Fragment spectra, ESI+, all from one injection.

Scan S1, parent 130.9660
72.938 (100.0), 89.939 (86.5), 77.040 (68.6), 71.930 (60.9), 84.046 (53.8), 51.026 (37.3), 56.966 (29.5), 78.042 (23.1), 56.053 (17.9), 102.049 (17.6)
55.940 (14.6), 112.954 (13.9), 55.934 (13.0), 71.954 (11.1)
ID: Reads as inorganic or metal-containing ion. Retention time: 25.3 min.

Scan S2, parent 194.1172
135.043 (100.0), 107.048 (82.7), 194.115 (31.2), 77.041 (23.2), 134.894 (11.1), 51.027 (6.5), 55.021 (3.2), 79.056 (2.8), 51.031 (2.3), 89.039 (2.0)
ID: Tentative composition C11H16NO2+. This spectrum alone may not be enough to confirm it. Retention time: 25.3 min.

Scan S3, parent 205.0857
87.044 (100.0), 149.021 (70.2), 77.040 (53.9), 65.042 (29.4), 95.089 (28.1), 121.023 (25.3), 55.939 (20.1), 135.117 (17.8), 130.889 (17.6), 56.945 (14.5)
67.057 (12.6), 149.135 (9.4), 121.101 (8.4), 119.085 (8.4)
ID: Tentative composition C12H13O3+. This spectrum alone may not be enough to confirm it. Some main peaks are unassigned, so the spectrum may be mixed. Retention time: 25.3 min.

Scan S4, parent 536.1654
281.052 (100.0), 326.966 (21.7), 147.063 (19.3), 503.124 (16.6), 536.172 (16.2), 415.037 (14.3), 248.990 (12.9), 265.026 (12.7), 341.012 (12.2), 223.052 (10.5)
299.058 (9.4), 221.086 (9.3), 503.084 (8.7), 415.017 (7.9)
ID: Reads as siloxane background ion. Retention time: 25.3 min.

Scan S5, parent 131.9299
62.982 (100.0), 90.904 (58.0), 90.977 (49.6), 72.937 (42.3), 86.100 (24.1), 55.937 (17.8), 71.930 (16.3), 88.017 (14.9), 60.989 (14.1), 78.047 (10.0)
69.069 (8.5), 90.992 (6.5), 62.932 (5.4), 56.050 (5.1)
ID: Reads as inorganic or metal-containing ion. Retention time: 25.4 min.

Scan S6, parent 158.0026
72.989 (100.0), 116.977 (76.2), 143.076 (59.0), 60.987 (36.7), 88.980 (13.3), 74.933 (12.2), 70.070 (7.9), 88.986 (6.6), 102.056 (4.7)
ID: Reads as inorganic or metal-containing ion. Retention time: 25.4 min.

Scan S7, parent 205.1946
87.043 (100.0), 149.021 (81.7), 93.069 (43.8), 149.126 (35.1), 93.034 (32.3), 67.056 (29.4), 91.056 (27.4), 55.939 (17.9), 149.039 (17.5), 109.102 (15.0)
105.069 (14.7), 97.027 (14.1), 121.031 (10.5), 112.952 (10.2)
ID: Tentative composition C15H25+. This spectrum alone may not be enough to confirm it. Some main peaks are unassigned, so the spectrum may be mixed. Retention time: 25.4 min.

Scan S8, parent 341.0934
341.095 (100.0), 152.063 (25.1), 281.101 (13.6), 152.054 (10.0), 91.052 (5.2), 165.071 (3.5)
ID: C19H18O4P+; most likely C19H17O4P as [M+H]+. No structure assigned. Retention time: 25.4 min.

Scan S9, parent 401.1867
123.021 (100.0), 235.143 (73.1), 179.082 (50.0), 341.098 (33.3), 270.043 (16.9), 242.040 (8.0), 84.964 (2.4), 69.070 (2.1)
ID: Reads as calcium adduct ion (CaC18H33O7+). Retention time: 25.4 min.

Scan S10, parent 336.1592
290.153 (100.0) = C20H20NO+ (loss of CH2O2), 171.105 (14.4) = C12H13N+•, 262.158 (12.6) = C19H20N+ (loss of C2H2O3), 143.085 (9.3) = C11H11+, 128.063 (7.4), 170.097 (7.2) = C12H12N+, 91.055 (6.6) = C7H7+, 172.087 (6.2), 336.159 (6.0) = C21H22NO3+ (precursor), 171.080 (4.3) = C12H11O+
157.067 (2.2), 129.070 (2.2), 145.100 (2.0)
ID: C21H22NO3+; most likely C21H21NO3 as [M+H]+. No structure assigned. Retention time: 25.5 min.

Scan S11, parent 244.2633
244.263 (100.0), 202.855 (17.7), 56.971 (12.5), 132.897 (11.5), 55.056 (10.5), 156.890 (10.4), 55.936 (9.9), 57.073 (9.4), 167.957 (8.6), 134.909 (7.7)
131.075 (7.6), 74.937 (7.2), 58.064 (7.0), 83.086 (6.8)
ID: Tentative composition C15H34NO+. Retention time: 25.5 min.

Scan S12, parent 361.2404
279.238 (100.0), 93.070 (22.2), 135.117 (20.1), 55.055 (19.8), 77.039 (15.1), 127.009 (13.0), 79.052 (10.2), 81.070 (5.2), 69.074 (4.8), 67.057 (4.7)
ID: Low-mass fragments fit 135.117 C10H15+, 93.070 C7H9+, 81.070 C6H9+, 77.039 C6H5+, 55.055 C4H7+. Retention time: 25.6 min.

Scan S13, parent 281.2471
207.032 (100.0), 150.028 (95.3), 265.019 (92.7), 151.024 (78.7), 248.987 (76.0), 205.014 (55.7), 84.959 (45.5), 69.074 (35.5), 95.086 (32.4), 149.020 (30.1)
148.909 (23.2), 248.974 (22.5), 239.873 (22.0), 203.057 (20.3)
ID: Tentative composition C18H33O2+. Some main peaks are unassigned, so the spectrum may be mixed. Retention time: 25.6 min.

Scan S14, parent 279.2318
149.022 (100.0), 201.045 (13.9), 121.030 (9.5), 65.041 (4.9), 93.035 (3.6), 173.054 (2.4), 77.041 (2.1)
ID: Tentative composition C18H31O2+. This spectrum alone may not be enough to confirm it. Some main peaks are unassigned, so the spectrum may be mixed. Retention time: 25.6 min.

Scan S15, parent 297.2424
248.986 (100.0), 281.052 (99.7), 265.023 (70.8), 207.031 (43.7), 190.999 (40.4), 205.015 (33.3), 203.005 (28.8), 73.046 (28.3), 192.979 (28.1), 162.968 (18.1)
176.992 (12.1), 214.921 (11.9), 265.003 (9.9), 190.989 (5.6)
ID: Reads as siloxane background ion. Retention time: 25.6 min.

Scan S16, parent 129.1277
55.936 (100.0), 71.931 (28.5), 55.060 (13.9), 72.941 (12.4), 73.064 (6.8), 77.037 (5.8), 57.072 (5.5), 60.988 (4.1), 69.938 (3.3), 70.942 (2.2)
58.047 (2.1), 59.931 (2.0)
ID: C8H17O+; most likely C8H16O as [M+H]+. No structure assigned. Some main peaks are unassigned, so the spectrum may be mixed. Retention time: 25.7 min.

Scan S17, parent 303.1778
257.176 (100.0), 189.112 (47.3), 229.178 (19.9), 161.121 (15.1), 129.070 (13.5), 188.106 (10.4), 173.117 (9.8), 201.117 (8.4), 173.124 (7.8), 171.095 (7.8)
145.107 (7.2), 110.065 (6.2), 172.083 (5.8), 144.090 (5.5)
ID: Losses from the precursor: C2H2O3 to 229.178. Low-mass fragments fit 129.070 C10H9+. Tentative formulas, best first: C15H27O6+ (score 0.31, explains 36%). Retention time: 25.7 min.

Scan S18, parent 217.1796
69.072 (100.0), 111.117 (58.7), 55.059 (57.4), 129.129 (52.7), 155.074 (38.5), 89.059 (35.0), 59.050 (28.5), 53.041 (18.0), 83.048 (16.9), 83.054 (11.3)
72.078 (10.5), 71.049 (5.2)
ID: C12H25O3+; most likely C12H24O3 as [M+H]+. No structure assigned. Retention time: 25.7 min.

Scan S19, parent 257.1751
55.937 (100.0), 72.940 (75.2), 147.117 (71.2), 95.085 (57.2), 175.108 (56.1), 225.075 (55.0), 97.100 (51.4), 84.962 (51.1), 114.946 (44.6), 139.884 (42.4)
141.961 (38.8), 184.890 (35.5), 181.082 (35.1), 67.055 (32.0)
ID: Tentative composition C14H25O4+. This spectrum alone may not be enough to confirm it. Some main peaks are unassigned, so the spectrum may be mixed. Retention time: 25.8 min.

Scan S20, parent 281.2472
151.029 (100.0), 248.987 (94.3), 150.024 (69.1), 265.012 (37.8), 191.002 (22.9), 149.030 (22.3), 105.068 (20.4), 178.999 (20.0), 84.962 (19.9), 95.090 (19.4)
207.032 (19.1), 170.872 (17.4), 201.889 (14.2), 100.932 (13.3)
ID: Ion formula C18H33O2+; adduct and structure open. A better scan would help confirm this. Some main peaks are unassigned, so the spectrum may be mixed. Retention time: 26.0 min.

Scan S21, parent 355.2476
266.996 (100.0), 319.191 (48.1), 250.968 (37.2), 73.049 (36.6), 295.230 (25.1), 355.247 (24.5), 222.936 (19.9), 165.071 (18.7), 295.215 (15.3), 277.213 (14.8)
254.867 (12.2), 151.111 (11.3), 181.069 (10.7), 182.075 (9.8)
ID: Tentative composition C20H35O5+. This spectrum alone may not be enough to confirm it. Some main peaks are unassigned, so the spectrum may be mixed. Retention time: 26.0 min.

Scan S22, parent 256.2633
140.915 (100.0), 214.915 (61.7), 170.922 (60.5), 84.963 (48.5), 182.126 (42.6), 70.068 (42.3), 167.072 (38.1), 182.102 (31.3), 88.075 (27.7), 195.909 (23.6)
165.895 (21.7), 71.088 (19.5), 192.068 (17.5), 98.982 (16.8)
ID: Low-mass fragments fit 88.075 C4H10NO+. Retention time: 26.1 min.

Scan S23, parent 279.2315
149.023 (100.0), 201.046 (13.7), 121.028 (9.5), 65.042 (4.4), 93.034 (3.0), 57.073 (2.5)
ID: Tentative composition C18H31O2+. This spectrum alone may not be enough to confirm it. Some main peaks are unassigned, so the spectrum may be mixed. Retention time: 26.2 min.

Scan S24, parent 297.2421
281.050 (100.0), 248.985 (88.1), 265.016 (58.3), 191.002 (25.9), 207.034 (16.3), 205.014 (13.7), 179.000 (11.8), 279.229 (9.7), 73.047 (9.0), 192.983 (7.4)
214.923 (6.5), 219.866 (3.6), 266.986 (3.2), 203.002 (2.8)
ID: Reads as siloxane background ion. Retention time: 26.2 min.

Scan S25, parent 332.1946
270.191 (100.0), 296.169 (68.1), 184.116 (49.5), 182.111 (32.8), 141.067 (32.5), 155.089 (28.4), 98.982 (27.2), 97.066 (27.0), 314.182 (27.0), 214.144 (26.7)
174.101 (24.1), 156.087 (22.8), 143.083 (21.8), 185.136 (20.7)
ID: Tentative composition C20H27O4+. What was isolated is the M+1 isotope of that ion. Retention time: 26.3 min.

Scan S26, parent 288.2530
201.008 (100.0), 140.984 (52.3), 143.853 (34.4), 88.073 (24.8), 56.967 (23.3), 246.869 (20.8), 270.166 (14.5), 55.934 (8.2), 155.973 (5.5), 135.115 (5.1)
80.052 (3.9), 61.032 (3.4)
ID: Tentative composition C16H34NO3+. Some main peaks are unassigned, so the spectrum may be mixed. Retention time: 26.3 min.

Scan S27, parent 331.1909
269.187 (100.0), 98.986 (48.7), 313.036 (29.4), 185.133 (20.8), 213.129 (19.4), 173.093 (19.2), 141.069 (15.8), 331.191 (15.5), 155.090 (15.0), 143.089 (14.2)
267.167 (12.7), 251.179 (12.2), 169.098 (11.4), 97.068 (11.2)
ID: Tentative composition C20H27O4+. Retention time: 26.3 min.

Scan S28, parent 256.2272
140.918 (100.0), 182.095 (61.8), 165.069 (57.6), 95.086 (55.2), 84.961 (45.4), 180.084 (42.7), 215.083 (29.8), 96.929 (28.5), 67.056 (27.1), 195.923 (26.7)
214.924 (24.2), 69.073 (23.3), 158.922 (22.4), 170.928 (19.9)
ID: Tentative composition C15H30NO2+. Some main peaks are unassigned, so the spectrum may be mixed. Retention time: 26.3 min.

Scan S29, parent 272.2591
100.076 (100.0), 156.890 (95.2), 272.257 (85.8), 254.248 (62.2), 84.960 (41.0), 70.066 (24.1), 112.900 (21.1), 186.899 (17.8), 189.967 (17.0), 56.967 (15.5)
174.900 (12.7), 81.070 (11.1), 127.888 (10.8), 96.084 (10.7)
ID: C16H34NO2+; most likely C16H33NO2 as [M+H]+. No structure assigned. Retention time: 26.4 min.

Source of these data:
Source given for the study: vinegar
MS platform: Agilent 5977B,  TripleTOF5600
Material: commercial vinegar
Study: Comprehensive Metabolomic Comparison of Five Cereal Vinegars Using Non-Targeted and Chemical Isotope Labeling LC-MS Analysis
